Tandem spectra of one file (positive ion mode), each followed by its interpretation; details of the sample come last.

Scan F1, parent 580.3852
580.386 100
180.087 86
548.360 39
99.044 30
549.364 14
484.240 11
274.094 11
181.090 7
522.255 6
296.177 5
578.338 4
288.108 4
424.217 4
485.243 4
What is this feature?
Precursor loses CH4O to 548.360. Ranked ion formulas (unconfirmed): C32H54NO8+ (score 0.31, explains 68%). Observed at 9.5 min.

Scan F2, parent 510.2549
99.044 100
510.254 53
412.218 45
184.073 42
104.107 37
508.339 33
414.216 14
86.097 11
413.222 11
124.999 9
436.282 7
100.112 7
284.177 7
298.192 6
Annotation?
By mass alone: 104.107 C5H14NO+, 100.112 C6H14N+, 86.097 C5H12N+. Possible markers: 104.107 (choline). Observed at 9.5 min.

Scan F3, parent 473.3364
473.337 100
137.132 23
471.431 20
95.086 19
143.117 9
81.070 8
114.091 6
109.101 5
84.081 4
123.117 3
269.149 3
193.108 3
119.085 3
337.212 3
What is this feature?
Ion C28H45N2O4+, likely [M+H]+ of C28H44N2O4; structure open. Observed at 9.5 min.
Assigned peaks: 81.070: C6H9+; 84.081: C5H10N+; 95.086: C7H11+; 109.101: C8H13+; 114.091: C6H12NO+; 119.085: C9H11+; 143.117: C7H15N2O+; 269.149: C13H21N2O4+; 337.212: C18H29N2O4+; 473.337: C28H45N2O4+ precursor

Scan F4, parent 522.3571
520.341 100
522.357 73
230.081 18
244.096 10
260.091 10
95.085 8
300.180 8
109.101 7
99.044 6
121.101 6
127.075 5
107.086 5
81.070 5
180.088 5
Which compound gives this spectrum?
By mass alone: 109.101 C8H13+, 95.085 C7H11+. Ranked ion formulas (unconfirmed): C33H48NO4+ (score 0.45, explains 91%); C26H53NO7P+ (score 0.16, explains 100%). Observed at 9.5 min.

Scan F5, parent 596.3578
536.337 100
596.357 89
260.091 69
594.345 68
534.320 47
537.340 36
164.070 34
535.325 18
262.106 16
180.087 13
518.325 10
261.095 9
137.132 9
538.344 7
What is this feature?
Precursor loses C2H4O2 to 536.337. Ranked ion formulas (unconfirmed): C35H50NO7+ (score 0.34, explains 94%). Observed at 9.5 min.

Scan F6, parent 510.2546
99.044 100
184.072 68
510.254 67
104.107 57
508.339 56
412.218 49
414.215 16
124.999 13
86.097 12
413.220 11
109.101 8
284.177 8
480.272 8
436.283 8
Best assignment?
By mass alone: 109.101 C8H13+, 104.107 C5H14NO+, 86.097 C5H12N+. Possible markers: 104.107 (choline). Observed at 9.5 min.

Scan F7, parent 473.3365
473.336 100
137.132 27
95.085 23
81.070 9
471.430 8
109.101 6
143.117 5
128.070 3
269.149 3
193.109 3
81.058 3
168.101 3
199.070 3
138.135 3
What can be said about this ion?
Ion C28H45N2O4+, likely [M+H]+ of C28H44N2O4; structure open. Observed at 9.6 min.
Assigned peaks: 81.070: C6H9+; 95.085: C7H11+; 109.101: C8H13+; 128.070: C6H10NO2+; 143.117: C7H15N2O+; 168.101: C9H14NO2+; 199.070: C8H11N2O4+; 269.149: C13H21N2O4+; 473.336: C28H45N2O4+ precursor

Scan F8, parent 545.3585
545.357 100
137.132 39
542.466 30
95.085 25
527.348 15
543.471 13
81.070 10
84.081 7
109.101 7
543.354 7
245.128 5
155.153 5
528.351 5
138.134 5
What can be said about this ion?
Precursor loses H2O to 527.348. By mass alone: 155.153 C9H19N2+, 109.101 C8H13+, 95.085 C7H11+, 84.081 C5H10N+, 81.070 C6H9+. Possible markers: 84.081 (lysine or pipecolate immonium). Observed at 9.6 min.

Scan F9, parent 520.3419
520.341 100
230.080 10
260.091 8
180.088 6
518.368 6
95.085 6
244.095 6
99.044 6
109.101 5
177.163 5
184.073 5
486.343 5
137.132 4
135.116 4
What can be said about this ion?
Ion formula probably C26H51NO7P+. This scan alone may not settle the call. Observed at 9.6 min.
Assigned peaks: 95.085: C7H11+; 99.044: C5H7O2+; 109.101: C8H13+; 177.163: C13H21+; 184.073: C5H15NO4P+; 520.341: C26H51NO7P+ precursor

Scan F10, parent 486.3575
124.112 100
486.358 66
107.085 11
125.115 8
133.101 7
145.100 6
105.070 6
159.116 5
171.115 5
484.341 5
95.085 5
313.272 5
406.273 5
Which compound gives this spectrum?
Ranked ion formulas (unconfirmed): C30H48NO4+ (score 0.70, explains 92%). If C30H48NO4+: peaks explained: 406.273 C27H36NO2+, 313.272 C19H37O3+, 171.115 C13H15+, 159.116 C12H15+, 145.100 C11H13+, 133.101 C10H13+, 124.112 C8H14N+, 107.085 C8H11+, 105.070 C8H9+, 95.085 C7H11+. Observed at 9.6 min.

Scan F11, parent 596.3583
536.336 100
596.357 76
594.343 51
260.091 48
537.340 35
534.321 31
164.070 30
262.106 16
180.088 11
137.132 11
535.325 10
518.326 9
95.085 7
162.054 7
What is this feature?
Precursor loses C2H4O2 to 536.336. By mass alone: 95.085 C7H11+. Ranked ion formulas (unconfirmed): C35H50NO7+ (score 0.41, explains 93%). Observed at 9.6 min.

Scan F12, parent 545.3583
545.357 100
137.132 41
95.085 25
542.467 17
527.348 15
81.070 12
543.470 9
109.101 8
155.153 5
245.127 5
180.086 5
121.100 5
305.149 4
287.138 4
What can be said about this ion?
Precursor loses H2O to 527.348. By mass alone: 155.153 C9H19N2+, 109.101 C8H13+, 95.085 C7H11+, 81.070 C6H9+. Observed at 9.6 min.

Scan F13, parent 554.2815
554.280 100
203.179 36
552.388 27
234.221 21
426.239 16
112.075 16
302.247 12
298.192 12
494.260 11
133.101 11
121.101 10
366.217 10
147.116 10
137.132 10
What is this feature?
Precursor loses C2H4O2 to 494.260. By mass alone: 133.101 C10H13+. Observed at 9.6 min.

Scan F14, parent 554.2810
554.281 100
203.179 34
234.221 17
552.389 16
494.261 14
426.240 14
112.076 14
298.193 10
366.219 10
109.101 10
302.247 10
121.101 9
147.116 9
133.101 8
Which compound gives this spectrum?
Precursor loses C2H4O2 to 494.261. By mass alone: 147.116 C11H15+, 133.101 C10H13+, 109.101 C8H13+. Observed at 9.6 min.

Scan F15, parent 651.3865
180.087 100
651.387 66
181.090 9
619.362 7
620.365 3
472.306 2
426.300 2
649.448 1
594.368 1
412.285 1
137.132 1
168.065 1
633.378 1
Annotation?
Ranked ion formulas (unconfirmed): C34H55N2O10+ (score 0.10, explains 96%). Observed at 9.6 min.

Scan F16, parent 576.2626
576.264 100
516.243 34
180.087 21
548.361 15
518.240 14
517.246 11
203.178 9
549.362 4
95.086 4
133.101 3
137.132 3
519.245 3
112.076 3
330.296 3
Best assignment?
Precursor loses C2H4O2 to 516.243. By mass alone: 133.101 C10H13+, 95.086 C7H11+. Observed at 9.7 min.

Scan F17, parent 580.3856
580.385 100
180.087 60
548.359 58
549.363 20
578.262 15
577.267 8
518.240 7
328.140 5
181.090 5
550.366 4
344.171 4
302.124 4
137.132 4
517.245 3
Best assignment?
Precursor loses CH4O to 548.359. Ranked ion formulas (unconfirmed): C32H54NO8+ (score 0.28, explains 66%). Observed at 9.7 min.

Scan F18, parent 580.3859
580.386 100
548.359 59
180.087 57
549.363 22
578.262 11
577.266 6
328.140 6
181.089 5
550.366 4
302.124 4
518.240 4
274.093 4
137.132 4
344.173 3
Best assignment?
Precursor loses CH4O to 548.359. Ranked ion formulas (unconfirmed): C32H54NO8+ (score 0.17, explains 76%). Observed at 9.7 min.

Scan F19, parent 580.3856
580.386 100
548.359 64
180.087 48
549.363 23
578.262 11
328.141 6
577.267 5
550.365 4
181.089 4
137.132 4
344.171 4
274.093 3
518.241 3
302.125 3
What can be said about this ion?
Precursor loses CH4O to 548.359. Ranked ion formulas (unconfirmed): C32H54NO8+ (score 0.22, explains 76%). Observed at 9.7 min.

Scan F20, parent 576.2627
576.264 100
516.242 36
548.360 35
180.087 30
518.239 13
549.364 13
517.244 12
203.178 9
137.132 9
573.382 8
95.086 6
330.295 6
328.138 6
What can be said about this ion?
Precursor loses C2H4O2 to 516.242. By mass alone: 95.086 C7H11+. Observed at 9.7 min.

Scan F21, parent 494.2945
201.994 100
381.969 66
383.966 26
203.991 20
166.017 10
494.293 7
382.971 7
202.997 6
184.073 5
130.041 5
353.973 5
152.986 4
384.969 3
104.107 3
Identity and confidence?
Ion formula probably C23H44NO10+. The call may need more than this one scan. Observed at 9.8 min.

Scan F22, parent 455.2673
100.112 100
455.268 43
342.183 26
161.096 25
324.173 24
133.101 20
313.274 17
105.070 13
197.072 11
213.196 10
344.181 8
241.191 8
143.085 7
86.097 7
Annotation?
By mass alone: 143.085 C11H11+, 133.101 C10H13+, 105.070 C8H9+, 100.112 C6H14N+, 86.097 C5H12N+. Observed at 9.8 min.

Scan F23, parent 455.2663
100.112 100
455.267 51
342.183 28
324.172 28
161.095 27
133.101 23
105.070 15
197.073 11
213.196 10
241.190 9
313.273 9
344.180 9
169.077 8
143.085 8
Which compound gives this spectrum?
By mass alone: 143.085 C11H11+, 133.101 C10H13+, 105.070 C8H9+, 100.112 C6H14N+. Observed at 9.8 min.

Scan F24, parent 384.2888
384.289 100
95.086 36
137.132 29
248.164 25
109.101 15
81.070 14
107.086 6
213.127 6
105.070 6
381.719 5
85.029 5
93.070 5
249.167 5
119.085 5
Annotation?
Ion C25H38NO2+, likely [M+H]+ of C25H37NO2; structure open. Observed at 9.9 min.
Assigned peaks: 81.070: C6H9+; 85.029: C4H5O2+; 93.070: C7H9+; 95.086: C7H11+; 105.070: C8H9+; 107.086: C8H11+; 109.101: C8H13+; 119.085: C9H11+; 213.127: C15H17O+; 248.164: C15H22NO2+; 384.289: C25H38NO2+ precursor

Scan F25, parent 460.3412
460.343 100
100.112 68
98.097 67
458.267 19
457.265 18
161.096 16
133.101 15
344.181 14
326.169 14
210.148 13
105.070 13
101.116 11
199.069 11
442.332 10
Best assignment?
Ion formula probably C28H46NO4+. Observed at 9.9 min.
Assigned peaks: 98.097: C6H12N+; 100.112: C6H14N+; 105.070: C8H9+; 133.101: C10H13+; 161.096: C11H13O+; 210.148: C12H20NO2+; 442.332: C28H44NO3+; 460.343: C28H46NO4+ precursor

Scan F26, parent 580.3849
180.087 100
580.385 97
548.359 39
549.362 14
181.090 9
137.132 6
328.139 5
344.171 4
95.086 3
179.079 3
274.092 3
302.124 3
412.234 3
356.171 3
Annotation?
Precursor loses CH4O to 548.359. Ranked ion formulas (unconfirmed): C32H54NO8+ (score 0.35, explains 92%). Observed at 9.9 min.

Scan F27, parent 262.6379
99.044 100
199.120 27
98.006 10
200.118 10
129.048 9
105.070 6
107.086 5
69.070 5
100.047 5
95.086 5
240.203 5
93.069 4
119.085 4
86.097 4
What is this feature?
Unknown. Observed at 9.9 min.

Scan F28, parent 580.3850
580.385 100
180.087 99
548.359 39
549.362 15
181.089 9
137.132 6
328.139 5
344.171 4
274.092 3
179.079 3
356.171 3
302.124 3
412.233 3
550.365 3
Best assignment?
Precursor loses CH4O to 548.359. Ranked ion formulas (unconfirmed): C32H54NO8+ (score 0.33, explains 92%). Observed at 9.9 min.

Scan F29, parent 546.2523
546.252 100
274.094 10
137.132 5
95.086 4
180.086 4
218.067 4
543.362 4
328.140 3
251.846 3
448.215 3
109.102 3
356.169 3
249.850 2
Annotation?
By mass alone: 109.102 C8H13+, 95.086 C7H11+. Ranked ion formulas (unconfirmed): C23H41NNaO12+ (score 0.09, explains 78%). Observed at 10.0 min.

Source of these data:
Organism: Tethya (sponge)
Method: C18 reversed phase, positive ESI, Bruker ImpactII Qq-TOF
Extract: dichloromethane-methanol (1:1)
Material: frozen sponge tissue
Setting: Solomon Islands
Project: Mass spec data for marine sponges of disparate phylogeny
Keywords: Marine sponge, Natural products
